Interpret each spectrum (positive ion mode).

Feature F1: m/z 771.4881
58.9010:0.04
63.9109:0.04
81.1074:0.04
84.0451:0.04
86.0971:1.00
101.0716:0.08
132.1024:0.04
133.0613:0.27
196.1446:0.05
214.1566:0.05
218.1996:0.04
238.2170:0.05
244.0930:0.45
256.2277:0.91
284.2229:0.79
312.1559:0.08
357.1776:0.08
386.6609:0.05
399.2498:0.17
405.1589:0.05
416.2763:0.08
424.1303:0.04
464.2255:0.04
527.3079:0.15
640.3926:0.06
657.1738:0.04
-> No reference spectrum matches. Formula: undetermined. Small ions: 101.0716 C4H9N2O+, 86.0971 C5H12N+. RT = 909 s

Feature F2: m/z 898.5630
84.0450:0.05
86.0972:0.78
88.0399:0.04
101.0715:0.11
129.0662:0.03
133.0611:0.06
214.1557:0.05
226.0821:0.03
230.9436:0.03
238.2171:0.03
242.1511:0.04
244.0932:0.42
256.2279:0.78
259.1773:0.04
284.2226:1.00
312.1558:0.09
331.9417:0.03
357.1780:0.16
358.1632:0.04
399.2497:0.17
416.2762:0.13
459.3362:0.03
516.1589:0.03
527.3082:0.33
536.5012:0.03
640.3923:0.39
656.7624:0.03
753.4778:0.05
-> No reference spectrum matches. Formula: undetermined. Small ions: 101.0715 C4H9N2O+, 86.0972 C5H12N+. RT = 912 s

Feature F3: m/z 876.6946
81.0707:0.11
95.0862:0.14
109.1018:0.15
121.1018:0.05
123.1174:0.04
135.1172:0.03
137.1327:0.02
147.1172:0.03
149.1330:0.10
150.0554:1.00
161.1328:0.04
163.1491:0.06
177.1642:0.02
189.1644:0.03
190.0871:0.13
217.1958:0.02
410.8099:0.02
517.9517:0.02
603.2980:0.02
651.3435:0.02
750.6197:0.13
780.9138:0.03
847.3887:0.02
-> Likely formula C52H93NO9 ([M+H]+, ion C52H94NO9+). (p = 0.80). RT = 916 s.
Assigned peaks: 81.0707: C6H9+; 95.0862: C7H11+; 109.1018: C8H13+; 121.1018: C9H13+; 149.1330: C11H17+; 150.0554: C8H8NO2+; 163.1491: C12H19+; 190.0871: C11H12NO2+; 750.6197: C49H82O5+•
Possible structures for C52H93NO9 [M+H]+ (probability): Pseudomonol, CC(=CCc1cc(C(=O)O)ccc1N)CCC=C(C)CCCC(C)(O)CCCC(C)(O)CCCC(C)(O)CCCC(C)(O)CCCC(C)(O)CCCC(C)(O)CCCC(C)(C)O (0.44); not listed (0.56)

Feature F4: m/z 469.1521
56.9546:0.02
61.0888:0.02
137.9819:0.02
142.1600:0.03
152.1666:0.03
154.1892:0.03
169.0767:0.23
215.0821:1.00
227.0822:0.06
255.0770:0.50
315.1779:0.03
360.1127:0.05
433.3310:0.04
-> Likely formula C26H20N4O5 ([M+H]+, ion C26H21N4O5+). (p = 0.77). RT = 917 s.
Assigned peaks: 169.0767: C11H9N2+; 215.0821: C12H11N2O2+; 227.0822: C13H11N2O2+; 255.0770: C14H11N2O3+

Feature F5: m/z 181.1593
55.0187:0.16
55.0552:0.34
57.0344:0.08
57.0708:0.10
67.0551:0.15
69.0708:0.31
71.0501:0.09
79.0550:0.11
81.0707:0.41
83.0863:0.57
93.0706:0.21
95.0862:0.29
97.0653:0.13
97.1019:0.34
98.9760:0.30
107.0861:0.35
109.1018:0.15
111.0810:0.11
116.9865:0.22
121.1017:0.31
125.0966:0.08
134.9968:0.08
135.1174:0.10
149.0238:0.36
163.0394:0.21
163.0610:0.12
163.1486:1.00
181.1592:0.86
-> Likely 5-Dodecanolide, CCCCCCCC1CCCC(=O)O1 or a close isomer (C12H22O2, [M+H-H2O]+). (p = 0.71). RT = 920 s.
Assigned peaks: 55.0187: C3H3O+ (C9H18 lost); 55.0552: C4H7+ (C8H14O lost); 57.0344: C3H5O+ (C9H16 lost); 57.0708: C4H9+ (C8H12O lost); 67.0551: C5H7+ (C7H14O lost); 69.0708: C5H9+ (C7H12O lost); 71.0501: C4H7O+ (C8H14 lost); 79.0550: C6H7+ (C6H14O lost); 81.0707: C6H9+ (C6H12O lost); 83.0863: C6H11+ (C6H10O lost); 93.0706: C7H9+ (C5H12O lost); 95.0862: C7H11+ (C5H10O lost); 97.0653: C6H9O+ (C6H12 lost); 97.1019: C7H13+ (C5H8O lost); 107.0861: C8H11+ (C4H10O lost); 109.1018: C8H13+ (C4H8O lost); 111.0810: C7H11O+ (C5H10 lost); 121.1017: C9H13+ (C3H8O lost); 125.0966: C8H13O+ (C4H8 lost); 135.1174: C10H15+ (C2H6O lost); 163.1486: C12H19+ (H2O lost); 181.1592: C12H21O+ (precursor)

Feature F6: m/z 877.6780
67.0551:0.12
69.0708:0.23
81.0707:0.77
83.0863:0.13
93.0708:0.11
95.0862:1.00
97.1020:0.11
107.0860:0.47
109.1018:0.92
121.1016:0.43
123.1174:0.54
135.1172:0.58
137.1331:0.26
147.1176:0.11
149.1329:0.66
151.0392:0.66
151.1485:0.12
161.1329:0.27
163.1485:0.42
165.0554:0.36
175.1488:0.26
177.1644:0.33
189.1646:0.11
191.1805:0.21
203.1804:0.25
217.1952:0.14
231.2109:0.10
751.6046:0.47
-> Best ion formula, uncertain: C52H93O10+. (p = 0.58). RT = 929 s.
Assigned peaks: 67.0551: C5H7+; 69.0708: C5H9+; 81.0707: C6H9+; 83.0863: C6H11+; 93.0708: C7H9+; 95.0862: C7H11+; 97.1020: C7H13+; 107.0860: C8H11+; 109.1018: C8H13+; 121.1016: C9H13+; 123.1174: C9H15+; 135.1172: C10H15+; 137.1331: C10H17+; 147.1176: C11H15+; 149.1329: C11H17+; 151.0392: C8H7O3+; 151.1485: C11H19+; 161.1329: C12H17+; 163.1485: C12H19+; 165.0554: C9H9O3+; 175.1488: C13H19+; 177.1644: C13H21+; 189.1646: C14H21+; 191.1805: C14H23+; 203.1804: C15H23+; 217.1952: C16H25+; 231.2109: C17H27+

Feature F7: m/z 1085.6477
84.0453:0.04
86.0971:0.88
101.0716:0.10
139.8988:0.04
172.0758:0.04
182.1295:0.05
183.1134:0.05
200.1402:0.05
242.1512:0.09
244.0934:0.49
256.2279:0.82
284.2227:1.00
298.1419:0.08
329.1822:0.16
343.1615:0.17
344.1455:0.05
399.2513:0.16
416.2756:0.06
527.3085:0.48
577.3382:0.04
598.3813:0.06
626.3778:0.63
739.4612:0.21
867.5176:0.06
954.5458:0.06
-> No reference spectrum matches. Formula: undetermined. Small ions: 101.0716 C4H9N2O+, 86.0971 C5H12N+. RT = 934 s

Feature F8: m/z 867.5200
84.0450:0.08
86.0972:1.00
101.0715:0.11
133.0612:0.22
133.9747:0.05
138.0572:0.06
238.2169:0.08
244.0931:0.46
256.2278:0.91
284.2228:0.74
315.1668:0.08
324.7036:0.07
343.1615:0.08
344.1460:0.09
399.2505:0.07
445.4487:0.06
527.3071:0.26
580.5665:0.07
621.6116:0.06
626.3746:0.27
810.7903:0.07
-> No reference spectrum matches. Formula: undetermined. Small ions: 101.0715 C4H9N2O+, 86.0972 C5H12N+, 84.0450 C4H6NO+. RT = 935 s

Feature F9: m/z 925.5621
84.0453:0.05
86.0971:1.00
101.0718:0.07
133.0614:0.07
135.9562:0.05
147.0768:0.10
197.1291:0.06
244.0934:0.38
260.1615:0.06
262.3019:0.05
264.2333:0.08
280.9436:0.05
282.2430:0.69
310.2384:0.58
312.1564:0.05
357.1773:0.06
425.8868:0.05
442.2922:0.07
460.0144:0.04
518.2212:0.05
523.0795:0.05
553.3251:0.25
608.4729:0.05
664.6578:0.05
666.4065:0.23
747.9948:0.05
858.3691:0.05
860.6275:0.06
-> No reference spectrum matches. Formula: undetermined. Small ions: 147.0768 C5H11N2O3+, 101.0718 C4H9N2O+, 86.0971 C5H12N+. RT = 938 s

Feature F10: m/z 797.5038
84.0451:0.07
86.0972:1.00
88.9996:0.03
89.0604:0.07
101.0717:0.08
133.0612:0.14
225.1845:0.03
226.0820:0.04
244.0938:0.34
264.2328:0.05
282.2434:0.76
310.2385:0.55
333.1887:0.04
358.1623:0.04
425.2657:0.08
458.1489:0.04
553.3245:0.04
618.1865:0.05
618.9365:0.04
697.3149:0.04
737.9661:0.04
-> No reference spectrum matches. Formula: undetermined. Small ions: 101.0717 C4H9N2O+, 89.0604 C4H9O2+, 86.0972 C5H12N+, 84.0451 C4H6NO+. RT = 942 s

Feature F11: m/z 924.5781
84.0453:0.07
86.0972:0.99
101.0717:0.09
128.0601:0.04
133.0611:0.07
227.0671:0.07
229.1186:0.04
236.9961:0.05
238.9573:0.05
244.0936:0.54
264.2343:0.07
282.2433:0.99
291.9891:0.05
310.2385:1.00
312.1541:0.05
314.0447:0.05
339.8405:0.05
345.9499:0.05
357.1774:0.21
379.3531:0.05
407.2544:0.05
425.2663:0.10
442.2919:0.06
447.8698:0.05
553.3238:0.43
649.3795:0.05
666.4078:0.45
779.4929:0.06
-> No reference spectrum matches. Formula: undetermined. Small ions: 101.0717 C4H9N2O+, 86.0972 C5H12N+. RT = 947 s

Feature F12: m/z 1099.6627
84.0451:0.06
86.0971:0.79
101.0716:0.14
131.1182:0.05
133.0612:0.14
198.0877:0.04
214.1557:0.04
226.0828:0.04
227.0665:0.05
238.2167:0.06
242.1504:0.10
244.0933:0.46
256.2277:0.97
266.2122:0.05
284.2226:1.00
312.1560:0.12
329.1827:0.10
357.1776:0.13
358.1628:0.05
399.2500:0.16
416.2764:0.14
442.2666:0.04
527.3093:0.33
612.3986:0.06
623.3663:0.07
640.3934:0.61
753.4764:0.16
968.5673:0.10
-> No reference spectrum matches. Formula: undetermined. Small ions: 101.0716 C4H9N2O+, 86.0971 C5H12N+, 84.0451 C4H6NO+. RT = 948 s

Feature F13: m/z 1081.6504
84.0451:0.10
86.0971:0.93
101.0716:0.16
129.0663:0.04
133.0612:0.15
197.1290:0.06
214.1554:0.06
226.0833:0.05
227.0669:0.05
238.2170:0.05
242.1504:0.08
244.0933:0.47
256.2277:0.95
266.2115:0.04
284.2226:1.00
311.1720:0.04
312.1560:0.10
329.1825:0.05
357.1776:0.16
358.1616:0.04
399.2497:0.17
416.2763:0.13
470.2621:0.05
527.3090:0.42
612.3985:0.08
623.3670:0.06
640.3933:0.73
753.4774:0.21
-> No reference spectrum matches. Formula: undetermined. Small ions: 101.0716 C4H9N2O+, 86.0971 C5H12N+, 84.0451 C4H6NO+. RT = 950 s

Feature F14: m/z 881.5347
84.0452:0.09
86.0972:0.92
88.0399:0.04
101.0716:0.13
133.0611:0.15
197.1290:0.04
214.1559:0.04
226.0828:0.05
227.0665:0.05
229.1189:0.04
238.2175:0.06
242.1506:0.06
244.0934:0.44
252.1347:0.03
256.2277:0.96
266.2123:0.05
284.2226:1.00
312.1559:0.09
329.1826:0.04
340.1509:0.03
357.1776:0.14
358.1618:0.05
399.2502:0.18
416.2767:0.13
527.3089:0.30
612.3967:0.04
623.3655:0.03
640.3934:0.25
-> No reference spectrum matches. Formula: undetermined. Small ions: 101.0716 C4H9N2O+, 86.0972 C5H12N+, 84.0452 C4H6NO+. RT = 950 s

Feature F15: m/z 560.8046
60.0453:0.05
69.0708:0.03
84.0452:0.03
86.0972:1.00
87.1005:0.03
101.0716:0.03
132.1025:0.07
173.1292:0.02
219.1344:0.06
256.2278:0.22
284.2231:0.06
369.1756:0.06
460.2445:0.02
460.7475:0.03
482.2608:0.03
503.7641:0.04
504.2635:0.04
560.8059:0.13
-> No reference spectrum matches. Formula: undetermined. Small ions: 132.1025 C6H14NO2+, 86.0972 C5H12N+. RT = 951 s

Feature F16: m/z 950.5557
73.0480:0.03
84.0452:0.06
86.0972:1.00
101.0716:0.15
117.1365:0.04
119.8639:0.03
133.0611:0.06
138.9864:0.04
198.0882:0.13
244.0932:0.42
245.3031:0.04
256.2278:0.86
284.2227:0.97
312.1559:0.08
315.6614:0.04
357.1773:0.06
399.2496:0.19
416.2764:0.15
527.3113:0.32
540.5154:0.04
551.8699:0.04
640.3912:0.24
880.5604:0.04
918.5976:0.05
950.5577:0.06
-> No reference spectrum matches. Formula: undetermined. Small ions: 101.0716 C4H9N2O+, 86.0972 C5H12N+, 84.0452 C4H6NO+. RT = 951 s

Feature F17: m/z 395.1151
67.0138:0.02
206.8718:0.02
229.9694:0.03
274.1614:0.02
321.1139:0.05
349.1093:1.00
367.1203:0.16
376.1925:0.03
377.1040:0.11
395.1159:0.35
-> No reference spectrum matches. Formula candidates: C23H15N4O3+ (71% of fragment height). If right, neutral C23H14N4O3, [M+H]+. Assuming C23H15N4O3+: assigned ions: 377.1040 C23H13N4O2+, 367.1203 C22H15N4O2+, 349.1093 C22H13N4O+, 321.1139 C21H13N4+. Precursor loses H2O to 377.1040, CO to 367.1203, CH2O2 to 349.1093. RT = 970 s

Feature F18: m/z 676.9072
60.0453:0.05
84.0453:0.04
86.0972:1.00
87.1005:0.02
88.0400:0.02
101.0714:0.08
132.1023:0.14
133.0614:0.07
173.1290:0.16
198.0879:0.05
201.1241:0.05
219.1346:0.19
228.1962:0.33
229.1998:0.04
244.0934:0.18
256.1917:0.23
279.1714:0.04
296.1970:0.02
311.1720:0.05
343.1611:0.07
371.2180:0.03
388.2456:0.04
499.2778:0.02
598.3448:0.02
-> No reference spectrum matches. Formula: undetermined. Small ions: 173.1290 C8H17N2O2+, 132.1023 C6H14NO2+, 101.0714 C4H9N2O+, 86.0972 C5H12N+. RT = 970 s

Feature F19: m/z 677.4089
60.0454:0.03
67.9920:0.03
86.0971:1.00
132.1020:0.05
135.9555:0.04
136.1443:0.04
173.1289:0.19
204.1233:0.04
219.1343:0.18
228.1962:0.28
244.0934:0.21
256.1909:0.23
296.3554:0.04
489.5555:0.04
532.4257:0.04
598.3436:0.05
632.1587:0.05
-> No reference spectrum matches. Formula: undetermined. Small ions: 173.1289 C8H17N2O2+, 132.1020 C6H14NO2+, 86.0971 C5H12N+. RT = 972 s

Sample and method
Sample origin: Pseudomonas fluorescens
Mass spectrometer: Q Exactive
Preparation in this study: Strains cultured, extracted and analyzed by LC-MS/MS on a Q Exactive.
Strain: PgKB31
Dataset: Tiny Earth JGI strains Batch 1
Accession: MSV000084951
